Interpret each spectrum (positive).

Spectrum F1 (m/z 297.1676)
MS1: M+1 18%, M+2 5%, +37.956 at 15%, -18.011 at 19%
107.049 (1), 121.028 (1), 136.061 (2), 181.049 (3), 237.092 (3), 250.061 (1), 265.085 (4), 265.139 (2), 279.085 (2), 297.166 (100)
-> No annotation. RT = 325 s CE 40.

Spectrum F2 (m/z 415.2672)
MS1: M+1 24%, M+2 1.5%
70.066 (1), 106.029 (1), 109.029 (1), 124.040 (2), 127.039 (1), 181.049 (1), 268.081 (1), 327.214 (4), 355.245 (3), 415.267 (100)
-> By mass alone: 124.040 C6H6NO2+, 109.029 C6H5O2+, 70.066 C4H8N+. Possible markers: 70.066 (proline immonium). RT = 325 s CE 40.

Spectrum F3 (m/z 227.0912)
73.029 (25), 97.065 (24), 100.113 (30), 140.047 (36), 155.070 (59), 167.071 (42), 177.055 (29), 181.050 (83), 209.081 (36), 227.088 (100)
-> Mass differences fit H2O to 209.081, C2H6O to 181.050, C2H4O2 to 167.071. By mass alone: 97.065 C6H9O+, 73.029 C3H5O2+. The spectrum may be mixed. RT = 326 s CE 40.

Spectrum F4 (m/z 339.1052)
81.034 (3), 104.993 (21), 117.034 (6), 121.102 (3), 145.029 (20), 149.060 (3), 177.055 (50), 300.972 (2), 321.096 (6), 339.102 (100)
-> By mass alone: 121.102 C9H13+, 81.034 C5H5O+. The spectrum may be mixed. RT = 326 s CE 40.

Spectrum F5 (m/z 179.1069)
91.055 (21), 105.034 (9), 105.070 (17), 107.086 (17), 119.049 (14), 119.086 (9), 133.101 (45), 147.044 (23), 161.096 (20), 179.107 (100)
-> C11H15O2+; most likely C11H14O2 as [M+H]+. No structure assigned. The spectrum may be mixed. RT = 326 s CE 40.
Assigned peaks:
- 179.107 precursor
- 161.096 C11H13O+ (loss of H2O)
- 133.101 C10H13+ (loss of CH2O2)
- 119.086 C9H11+ (loss of C2H4O2)
- 119.049 C8H7O+ (loss of C3H8O)
- 107.086 C8H11+ (loss of C3H4O2)
- 105.070 C8H9+ (loss of C3H6O2)
- 105.034 C7H5O+ (loss of C4H10O)
- 91.055 C7H7+ (loss of C4H8O2)
Possible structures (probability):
- 0.19 Loliolide, CC1(C)CC(O)CC2(C)OC(=O)C=C12 as [M+H-H2O]+
- 0.04 4a,7-dimethyl-6,8a-dihydro-5H-chromen-2-one, CC1=CC2OC(=O)C=CC2(C)CC1 as [M+H]+
- 0.77 none of these

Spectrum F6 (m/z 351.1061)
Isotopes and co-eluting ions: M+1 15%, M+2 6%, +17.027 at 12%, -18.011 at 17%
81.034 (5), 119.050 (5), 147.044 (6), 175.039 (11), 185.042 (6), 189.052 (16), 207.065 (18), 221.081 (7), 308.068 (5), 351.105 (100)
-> By mass alone: 81.034 C5H5O+. Formula candidates: C11H20N4O7P+ (73% of fragment height). RT = 327 s CE 40.

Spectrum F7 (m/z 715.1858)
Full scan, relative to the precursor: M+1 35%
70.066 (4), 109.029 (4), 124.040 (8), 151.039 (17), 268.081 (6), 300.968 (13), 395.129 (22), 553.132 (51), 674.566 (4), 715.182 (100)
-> Mass differences fit C6H10O5 to 553.132. By mass alone: 124.040 C6H6NO2+, 109.029 C6H5O2+, 70.066 C4H8N+. RT = 327 s CE 40.

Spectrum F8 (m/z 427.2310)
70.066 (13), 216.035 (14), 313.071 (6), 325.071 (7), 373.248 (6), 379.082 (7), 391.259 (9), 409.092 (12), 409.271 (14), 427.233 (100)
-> By mass alone: 70.066 C4H8N+. Possible markers: 70.066 (proline immonium). The spectrum may be mixed. RT = 327 s CE 40.

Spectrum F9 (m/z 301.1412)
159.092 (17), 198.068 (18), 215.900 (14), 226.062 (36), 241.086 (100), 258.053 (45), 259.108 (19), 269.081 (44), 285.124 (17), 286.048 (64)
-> By mass alone: 159.092 C10H11N2+. Possible markers: 159.092 (tryptophan immonium). The spectrum may be mixed. RT = 327 s CE 40.

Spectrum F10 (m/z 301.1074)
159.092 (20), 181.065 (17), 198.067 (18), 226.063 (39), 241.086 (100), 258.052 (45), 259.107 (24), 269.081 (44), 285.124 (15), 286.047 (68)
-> Tentatively 3,4,6-trimethoxyphenanthrene-2,7-diol, COc1cc2c(ccc3cc(O)c(OC)c(OC)c32)cc1O or a related isomer (C17H16O5, [M+H]+). The spectrum may be mixed. RT = 327 s CE 40.
Assigned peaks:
- 269.081 C16H13O4+ (loss of CH4O)
- 258.052 C14H10O5+•
- 241.086 C15H13O3+ (loss of C2H4O2)
- 226.063 C14H10O3+•
- 198.067 C13H10O2+•
- 181.065 C13H9O+ (loss of C4H8O4)

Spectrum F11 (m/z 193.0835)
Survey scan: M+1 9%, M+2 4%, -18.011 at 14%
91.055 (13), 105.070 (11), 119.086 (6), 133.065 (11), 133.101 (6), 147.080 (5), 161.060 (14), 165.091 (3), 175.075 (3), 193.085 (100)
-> Tentative composition C9H14NaO3+. This spectrum alone may not be enough to confirm it. RT = 327 s CE 40.
Assigned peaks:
- 193.085 precursor
- 133.065 C9H9O+ (loss of H5NaO2)
- 119.086 C9H11+ (loss of H3NaO3)
- 105.070 C8H9+ (loss of CH5NaO3)
- 91.055 C7H7+ (loss of C2H7NaO3)

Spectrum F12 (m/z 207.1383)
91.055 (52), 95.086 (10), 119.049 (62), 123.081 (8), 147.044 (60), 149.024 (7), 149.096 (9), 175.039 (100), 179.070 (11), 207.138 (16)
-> Tentative composition C13H19O2+. This scan alone may not settle the call. The spectrum may be mixed. RT = 327 s CE 40.

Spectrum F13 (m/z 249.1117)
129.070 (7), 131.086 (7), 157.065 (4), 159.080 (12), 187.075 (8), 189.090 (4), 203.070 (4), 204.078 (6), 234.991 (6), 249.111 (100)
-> Mass differences fit C2H6O to 203.070, C2H4O2 to 189.090. By mass alone: 131.086 C10H11+, 129.070 C10H9+. The spectrum may be mixed. RT = 328 s CE 40.

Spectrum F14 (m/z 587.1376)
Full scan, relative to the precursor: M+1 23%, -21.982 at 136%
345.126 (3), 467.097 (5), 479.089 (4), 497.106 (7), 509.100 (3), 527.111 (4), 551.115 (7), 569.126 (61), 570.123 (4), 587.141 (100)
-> [M+Na]+ of C26H28O14; probably Schaftoside, O=c1cc(-c2ccc(O)cc2)oc2c(C3OCC(O)C(O)C3O)c(O)c(C3OC(CO)C(O)C(O)C3O)c(O)c12 or a near isomer. Likely class: Flavonoids. RT = 328 s CE 40.
Assigned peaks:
- 587.141 precursor
- 569.126 C26H26NaO13+ (loss of H2O)
- 497.106 C23H22NaO11+ (loss of C3H6O3)
Possible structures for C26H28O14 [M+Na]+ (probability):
- 0.07 Apigenin 6-C-glucoside 8-C-arabinoside, O=c1cc(-c2ccc(O)cc2)oc2c(C3OC(CO)C(O)C3O)c(O)c(C3OC(CO)C(O)C(O)C3O)c(O)c12
- 0.05 Isoschaftoside, O=c1cc(-c2ccc(O)cc2)oc2c(C3OC(CO)C(O)C(O)C3O)c(O)c(C3OCC(O)C(O)C3O)c(O)c12
- 0.04 Schaftoside, O=c1cc(-c2ccc(O)cc2)oc2c(C3OCC(O)C(O)C3O)c(O)c(C3OC(CO)C(O)C(O)C3O)c(O)c12
- 0.84 none of these

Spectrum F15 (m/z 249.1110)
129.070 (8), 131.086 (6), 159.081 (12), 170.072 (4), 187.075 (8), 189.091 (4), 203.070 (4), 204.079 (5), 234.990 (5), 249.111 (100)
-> Mass differences fit C2H6O to 203.070. By mass alone: 131.086 C10H11+, 129.070 C10H9+. The spectrum may be mixed. RT = 328 s CE 40.

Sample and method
Species: Triticum aestivum
Mass spectrometer: Thermo Q Exactive HF-X Orbitrap
Strain: Zhengmai 7698
Method: positive polarity, C18
Extract: 80% methanol
Material: grain
Run details: cultivar: ZM7698; chromatography: Reversed phase; Thermo Hypersil GOLD C18 (100 x 2.1mm, 1.9um)
Project: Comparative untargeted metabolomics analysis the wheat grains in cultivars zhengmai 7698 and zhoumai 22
